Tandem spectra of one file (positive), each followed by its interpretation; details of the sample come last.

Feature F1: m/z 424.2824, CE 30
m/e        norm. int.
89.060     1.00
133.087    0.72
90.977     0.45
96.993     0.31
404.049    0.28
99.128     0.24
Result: C22H43KNO4+; most likely C22H43NO4 as [M+K]+. No structure assigned. This ion alone may not settle the call. RT 19.6 min.

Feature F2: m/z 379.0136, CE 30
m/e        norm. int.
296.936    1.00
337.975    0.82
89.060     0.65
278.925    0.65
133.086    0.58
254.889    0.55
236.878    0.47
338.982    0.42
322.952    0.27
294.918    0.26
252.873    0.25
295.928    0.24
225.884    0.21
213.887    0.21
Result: Reads as inorganic or metal-containing ion. RT 20.0 min.

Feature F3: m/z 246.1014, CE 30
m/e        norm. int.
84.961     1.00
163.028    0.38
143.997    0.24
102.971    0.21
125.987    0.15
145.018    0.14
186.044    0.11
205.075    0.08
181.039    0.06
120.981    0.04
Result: Probably not a sample metabolite as such: calcium adduct ion, CaC9H20NO4+. RT 19.8 min.

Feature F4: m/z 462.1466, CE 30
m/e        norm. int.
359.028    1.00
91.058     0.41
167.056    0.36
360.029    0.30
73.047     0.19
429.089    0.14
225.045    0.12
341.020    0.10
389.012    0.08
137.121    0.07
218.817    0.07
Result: Reads as siloxane background ion. RT 19.8 min.

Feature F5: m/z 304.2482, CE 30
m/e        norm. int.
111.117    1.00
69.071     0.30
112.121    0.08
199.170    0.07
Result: Main product ions: 199.170 C12H23O2+, 111.117 C8H15+, 69.071 C5H9+. Likely 2,2,4-Trimethyl-1,3-pentadienol diisobutyrate, CC(C)C(=O)OCC(C)(C)C(OC(=O)C(C)C)C(C)C (C16H30O4, [M+NH4]+). Class: Carboxylic acids and derivatives. RT 19.8 min.
Structure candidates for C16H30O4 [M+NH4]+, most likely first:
0.87 2,2,4-Trimethyl-1,3-pentadienol diisobutyrate, CC(C)C(=O)OCC(C)(C)C(OC(=O)C(C)C)C(C)C
0.04 (3-butanoyloxy-2,2,4-trimethylpentyl) butanoate, CCCC(=O)OCC(C)(C)C(OC(=O)CCC)C(C)C
0.09 none of these

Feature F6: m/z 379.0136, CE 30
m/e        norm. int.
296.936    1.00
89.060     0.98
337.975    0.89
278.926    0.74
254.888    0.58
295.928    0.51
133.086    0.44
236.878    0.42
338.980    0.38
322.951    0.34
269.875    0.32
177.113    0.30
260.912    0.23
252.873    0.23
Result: Reads as inorganic or metal-containing ion. RT 19.4 min.

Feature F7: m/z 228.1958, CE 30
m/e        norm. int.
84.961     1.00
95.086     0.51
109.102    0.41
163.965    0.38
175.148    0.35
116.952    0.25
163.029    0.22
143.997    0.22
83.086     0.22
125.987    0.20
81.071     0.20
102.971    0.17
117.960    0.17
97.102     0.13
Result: The ion is C13H26NO2+. A better scan would help confirm this. Some main peaks are unassigned, so the spectrum may be mixed. RT 19.8 min.

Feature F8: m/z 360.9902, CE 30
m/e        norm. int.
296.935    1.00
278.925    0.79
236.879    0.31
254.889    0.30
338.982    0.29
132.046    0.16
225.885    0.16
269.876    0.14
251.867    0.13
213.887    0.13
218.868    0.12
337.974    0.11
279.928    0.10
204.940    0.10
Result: Reads as inorganic or metal-containing ion. RT 19.9 min.

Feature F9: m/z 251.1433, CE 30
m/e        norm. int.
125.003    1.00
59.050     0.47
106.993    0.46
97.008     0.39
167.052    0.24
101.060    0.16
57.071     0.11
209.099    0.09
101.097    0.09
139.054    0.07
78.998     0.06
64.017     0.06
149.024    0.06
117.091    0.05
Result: Not annotated. The spectrum may be mixed. RT 19.9 min.

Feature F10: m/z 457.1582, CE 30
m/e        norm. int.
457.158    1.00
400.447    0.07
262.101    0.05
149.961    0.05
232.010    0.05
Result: The ion is C21H26N2NaO8+. This ion alone may not settle the call. RT 19.8 min.

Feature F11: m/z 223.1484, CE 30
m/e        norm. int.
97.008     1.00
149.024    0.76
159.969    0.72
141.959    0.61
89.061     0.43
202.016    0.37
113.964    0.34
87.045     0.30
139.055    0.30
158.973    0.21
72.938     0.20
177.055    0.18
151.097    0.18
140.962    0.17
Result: Unknown. RT 19.6 min.

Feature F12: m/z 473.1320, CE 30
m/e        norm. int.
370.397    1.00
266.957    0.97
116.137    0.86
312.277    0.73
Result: The ion is C21H26KN2O8+. This ion alone may not settle the call. Some main peaks are unassigned, so the spectrum may be mixed. RT 20.1 min.

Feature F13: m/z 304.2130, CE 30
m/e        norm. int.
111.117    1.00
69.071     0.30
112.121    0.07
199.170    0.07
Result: No annotation. The spectrum may be mixed. RT 19.8 min.

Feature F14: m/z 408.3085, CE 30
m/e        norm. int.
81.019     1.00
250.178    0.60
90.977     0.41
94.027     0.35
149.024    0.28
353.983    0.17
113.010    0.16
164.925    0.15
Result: C22H43NNaO4+; most likely C22H43NO4 as [M+Na]+. No structure assigned. This ion alone may not settle the call. RT 19.6 min.

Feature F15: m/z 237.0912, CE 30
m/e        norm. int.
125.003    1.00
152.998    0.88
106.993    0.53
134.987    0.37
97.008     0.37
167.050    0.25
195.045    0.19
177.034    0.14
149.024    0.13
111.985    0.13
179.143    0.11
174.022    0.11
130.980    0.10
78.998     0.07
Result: Mass differences fit C3H6 to 195.045. RT 19.9 min.

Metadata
Source given for the study: Reticulitermes speratus
Acquired on: Q Exactive
Sample metadata: organism: Reticulitermes speratus; isolate: WMC_MT552; tissue: Worker midgut content
